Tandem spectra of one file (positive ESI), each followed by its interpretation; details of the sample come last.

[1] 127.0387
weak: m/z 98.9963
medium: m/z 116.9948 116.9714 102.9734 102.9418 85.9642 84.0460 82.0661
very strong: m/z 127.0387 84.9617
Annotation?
Ion formula probably C6H7O3+. A better scan would help confirm this. It comes off at 0.6 min.

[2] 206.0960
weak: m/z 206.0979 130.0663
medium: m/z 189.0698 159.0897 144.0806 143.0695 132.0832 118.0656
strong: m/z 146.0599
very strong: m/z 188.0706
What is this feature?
Ion formula probably C15H12N+. Possibly formed in the source. Some main peaks are unassigned, so the spectrum may be mixed. It comes off at 0.9 min.

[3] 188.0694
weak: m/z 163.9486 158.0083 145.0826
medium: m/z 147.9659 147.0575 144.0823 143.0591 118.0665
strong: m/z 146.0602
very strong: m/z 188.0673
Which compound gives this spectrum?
No confident formula. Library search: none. It comes off at 0.9 min.

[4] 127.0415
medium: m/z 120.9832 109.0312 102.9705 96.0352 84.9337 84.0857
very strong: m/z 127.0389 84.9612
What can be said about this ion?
Likely inorganic or metal-containing ion. Estimated probability 0.80. It comes off at 1.3 min.

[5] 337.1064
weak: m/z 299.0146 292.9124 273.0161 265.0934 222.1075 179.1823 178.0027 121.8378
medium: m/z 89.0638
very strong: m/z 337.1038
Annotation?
Ion formula probably C18H18NaO5+. Another ion of the same compound would help confirm this. It comes off at 1.4 min.

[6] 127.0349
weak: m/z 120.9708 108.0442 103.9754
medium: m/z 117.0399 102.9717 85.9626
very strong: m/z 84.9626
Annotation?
Likely inorganic or metal-containing ion. Estimated probability 0.80. It comes off at 1.4 min.

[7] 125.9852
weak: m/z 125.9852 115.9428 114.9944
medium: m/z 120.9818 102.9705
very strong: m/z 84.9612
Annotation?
Probably not a sample metabolite as such: calcium adduct ion, CaC3H4NO2+. Estimated probability 0.65. It comes off at 1.9 min.

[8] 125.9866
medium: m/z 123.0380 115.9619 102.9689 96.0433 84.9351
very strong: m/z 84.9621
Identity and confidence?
Probably not a sample metabolite as such: calcium adduct ion, CaC3H4NO2+. Estimated probability 0.65. It comes off at 2.0 min.

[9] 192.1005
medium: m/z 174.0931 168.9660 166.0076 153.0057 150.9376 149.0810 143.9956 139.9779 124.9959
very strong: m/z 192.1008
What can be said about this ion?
Ion formula probably C11H14NO2+. A better scan would help confirm this. It comes off at 2.1 min.

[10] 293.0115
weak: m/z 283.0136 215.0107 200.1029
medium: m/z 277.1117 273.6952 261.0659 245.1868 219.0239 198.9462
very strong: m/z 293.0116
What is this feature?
Ion formula probably C9H10N4NaO2S2+. A better scan would help confirm this. It comes off at 2.2 min.

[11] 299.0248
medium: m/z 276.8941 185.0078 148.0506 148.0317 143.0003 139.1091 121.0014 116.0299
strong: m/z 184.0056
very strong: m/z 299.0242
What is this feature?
Ion formula probably C10H11N4O3S2+. A better scan would help confirm this. It comes off at 2.5 min.

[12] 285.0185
weak: m/z 262.0252 261.0439 215.9321 155.9800 130.0155 [C4H5ClN3+] 121.0309
medium: m/z 108.0444 [C6H6NO+] 92.0520
very strong: m/z 285.0185 [precursor] 156.0097
Identity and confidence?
[M+H]+ of C10H9ClN4O2S, probably Sulfachloropyridazine, Nc1ccc(S(=O)(=O)Nc2ccc(Cl)nn2)cc1. Class: Benzene and substituted derivatives. Estimated probability 0.85. It comes off at 2.5 min.
Candidates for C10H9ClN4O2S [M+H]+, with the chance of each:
- Sulfachloropyridazine, Nc1ccc(S(=O)(=O)Nc2ccc(Cl)nn2)cc1, p=85%
- Sulfaclozine, Nc1ccc(S(=O)(=O)Nc2cncc(Cl)n2)cc1, p=4%
- other, p=11%

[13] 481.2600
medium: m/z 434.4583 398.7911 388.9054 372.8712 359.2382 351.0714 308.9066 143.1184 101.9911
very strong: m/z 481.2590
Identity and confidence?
Ion formula probably C20H42NaO11+. Another ion of the same compound would help confirm this. It comes off at 2.6 min.

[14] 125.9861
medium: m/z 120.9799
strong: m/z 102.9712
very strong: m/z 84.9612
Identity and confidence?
Probably not a sample metabolite as such: calcium adduct ion, CaC3H4NO2+. Estimated probability 0.65. It comes off at 2.8 min.

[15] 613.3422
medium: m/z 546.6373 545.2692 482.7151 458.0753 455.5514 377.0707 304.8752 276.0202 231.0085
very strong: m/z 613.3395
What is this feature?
Composition C26H54NaO14+; not identified further. Another ion of the same compound would help confirm this. It comes off at 2.8 min.

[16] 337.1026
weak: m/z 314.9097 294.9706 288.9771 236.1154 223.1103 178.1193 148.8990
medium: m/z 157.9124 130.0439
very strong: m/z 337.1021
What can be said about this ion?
Ion formula probably C18H18NaO5+. Another ion of the same compound would help confirm this. It comes off at 2.9 min.

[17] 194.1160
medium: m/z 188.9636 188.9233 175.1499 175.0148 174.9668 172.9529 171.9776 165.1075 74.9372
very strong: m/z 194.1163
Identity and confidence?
Ion formula probably C11H16NO2+. A better scan would help confirm this. It comes off at 3.0 min.

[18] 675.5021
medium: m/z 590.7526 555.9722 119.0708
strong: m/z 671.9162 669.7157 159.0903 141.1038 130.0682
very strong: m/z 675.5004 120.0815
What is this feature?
Fragments with one fitting formula: 120.0815 C8H10N+, 119.0708 C5H11O3+. Often a marker: 120.0815 (phenylalanine immonium); isomers are possible. No confident formula. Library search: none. It comes off at 3.3 min.

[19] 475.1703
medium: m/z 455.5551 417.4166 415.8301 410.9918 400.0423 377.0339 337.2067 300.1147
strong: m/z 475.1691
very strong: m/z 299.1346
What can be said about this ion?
No confident formula. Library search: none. It comes off at 3.4 min.

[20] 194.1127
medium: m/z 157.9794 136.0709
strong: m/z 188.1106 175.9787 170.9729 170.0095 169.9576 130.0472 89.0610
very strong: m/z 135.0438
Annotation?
No confident formula. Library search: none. It comes off at 3.5 min.

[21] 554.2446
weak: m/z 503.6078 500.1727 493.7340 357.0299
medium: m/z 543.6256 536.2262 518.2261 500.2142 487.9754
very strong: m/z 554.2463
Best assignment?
Neutral losses: 2 H2O to 518.2261, 3 H2O to 500.2142. No confident formula. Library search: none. It comes off at 3.8 min.

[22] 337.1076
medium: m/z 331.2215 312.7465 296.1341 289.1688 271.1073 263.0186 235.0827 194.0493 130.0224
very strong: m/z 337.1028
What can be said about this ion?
Ion formula probably C18H18NaO5+. Another ion of the same compound would help confirm this. It comes off at 3.9 min.

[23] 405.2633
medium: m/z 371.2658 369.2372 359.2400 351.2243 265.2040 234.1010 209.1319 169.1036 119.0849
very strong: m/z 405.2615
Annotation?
Ion formula probably C24H37O5+. It comes off at 4.1 min.

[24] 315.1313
medium: m/z 299.1386 243.1119 214.1096 212.1446 211.1026 175.0365 [C8H8NaO3+] 151.1086 133.0777
very strong: m/z 315.1337 [precursor] 149.0599 [C9H9O2+]
What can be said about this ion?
Ion formula probably C15H20N2NaO4+. Estimated probability 0.52. It comes off at 4.1 min.

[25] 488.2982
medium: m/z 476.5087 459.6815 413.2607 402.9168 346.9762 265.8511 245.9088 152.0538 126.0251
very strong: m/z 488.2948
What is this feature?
Ion formula probably C26H43NNaO6+. It comes off at 4.1 min.

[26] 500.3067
medium: m/z 442.2698 354.1690 339.2568 215.1730 213.1616 208.0638 [C7H14NO4S+] 201.1610 175.1208
strong: m/z 465.2911
very strong: m/z 464.2799 [C26H42NO4S+ (2 H2O lost)]
Identity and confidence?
Tentatively Taurodeoxycholic acid, CC(CCC(=O)NCCS(=O)(=O)O)C1CCC2C3CCC4CC(O)CCC4(C)C3CC(O)C12C or a related isomer (C26H45NO6S, [M+H]+). Class: Steroids and steroid derivatives. Estimated probability 0.58. It comes off at 4.2 min.
Candidates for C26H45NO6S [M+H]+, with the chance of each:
- Taurodeoxycholic acid, CC(CCC(=O)NCCS(=O)(=O)O)C1CCC2C3CCC4CC(O)CCC4(C)C3CC(O)C12C, p=28%
- Taurochenodeoxycholic acid, CC(CCC(=O)NCCS(=O)(=O)O)C1CCC2C3C(O)CC4CC(O)CCC4(C)C3CCC12C, p=5%
- CC(CCC(=O)NCCS(=O)(=O)O)C1CCC2C1C(C)CC1C2C(O)CC2CC(O)CCC21C, p=5%
- other, p=62%

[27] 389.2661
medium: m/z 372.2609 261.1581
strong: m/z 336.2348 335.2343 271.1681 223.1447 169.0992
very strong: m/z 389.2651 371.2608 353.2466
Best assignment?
Neutral losses: 2 H2O to 353.2466, 3 H2O to 335.2343. No confident formula. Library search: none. It comes off at 4.2 min.

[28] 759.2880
medium: m/z 566.2493 [C30H36N3O8+] 511.2301 299.1354 239.1175 [C15H15N2O+]
strong: m/z 585.2601 584.2531 298.1268
very strong: m/z 759.2898 [precursor] 583.2624 297.1228 [C17H17N2O3+]
Which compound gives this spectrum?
C39H43N4O12+; most likely C39H42N4O12 as [M+H]+. No structure assigned. Class: Tetrapyrroles and derivatives. A better scan would help confirm this. Estimated probability 0.79. It comes off at 4.2 min.

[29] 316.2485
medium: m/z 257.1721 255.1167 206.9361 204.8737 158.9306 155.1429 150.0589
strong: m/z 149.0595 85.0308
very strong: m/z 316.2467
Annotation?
Ion formula probably C17H34NO4+. It comes off at 4.3 min.

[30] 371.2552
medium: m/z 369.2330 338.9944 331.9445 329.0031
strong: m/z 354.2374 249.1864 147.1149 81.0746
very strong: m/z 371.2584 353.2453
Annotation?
Composition C24H35O3+; not identified further. A better scan would help confirm this. Some main peaks are unassigned, so the spectrum may be mixed. It comes off at 4.4 min.

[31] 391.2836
weak: m/z 374.2740 357.2707
medium: m/z 391.2872 [precursor] 337.2481 213.1617 161.1325 [C12H17+] 159.1161 [C12H15+]
strong: m/z 373.2706 356.2646
very strong: m/z 355.2621 [C24H35O2+ (2 H2O lost)]
Best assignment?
C24H39O4+; most likely C24H38O4 as [M+H]+. No structure assigned. A better scan would help confirm this. Estimated probability 0.77. It comes off at 4.5 min.

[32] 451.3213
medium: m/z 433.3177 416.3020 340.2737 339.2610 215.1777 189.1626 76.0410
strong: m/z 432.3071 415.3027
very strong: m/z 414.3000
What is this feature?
Ion formula probably C26H44NO5+. The selected precursor is its M+1 isotope peak. Estimated probability 0.51. It comes off at 4.7 min.

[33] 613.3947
medium: m/z 559.3587 [C33H51O7+ (3 H2O lost)] 401.3362 385.3371 366.3179 365.3208 177.0366 141.0172 [C6H5O4+]
strong: m/z 577.3675 384.3297
very strong: m/z 383.3318 [C27H43O+]
Annotation?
C33H57O10+; most likely C33H56O10 as [M+H]+. No structure assigned. A better scan would help confirm this. Estimated probability 0.73. It comes off at 4.8 min.
Candidates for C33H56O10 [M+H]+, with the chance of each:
- cholestane-3,7,12,25-tetrol-3-glucuronide, CC(CCCC(C)(C)O)C1CCC2C3C(O)CC4CC(OC5OC(C(=O)O)C(O)C(O)C5O)CCC4(C)C3CC(O)C12C, p=18%
- CC(CO)CCCC(C)C1CCC2C3C(O)CC4CC(OC5OC(C(=O)O)C(O)C(O)C5O)CCC4(C)C3CC(O)C12C (in silico), p=3%
- other, p=79%

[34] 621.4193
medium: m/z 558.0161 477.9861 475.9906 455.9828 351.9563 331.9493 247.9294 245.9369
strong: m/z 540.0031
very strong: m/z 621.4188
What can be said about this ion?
Composition C30H62NaO11+; not identified further. Another ion of the same compound would help confirm this. Some main peaks are unassigned, so the spectrum may be mixed. It comes off at 4.9 min.

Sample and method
Sample origin: Homo sapiens
MS platform: impact
Study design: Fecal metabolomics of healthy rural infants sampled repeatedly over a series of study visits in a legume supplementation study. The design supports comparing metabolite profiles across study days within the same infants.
Time: day 0
Method: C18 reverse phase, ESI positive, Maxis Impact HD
Clinical group: healthy
Extract: ethanol-water (9:1)
Material: feces
Dataset: Malawi Legume Study
Tags: Stool, metabolomics
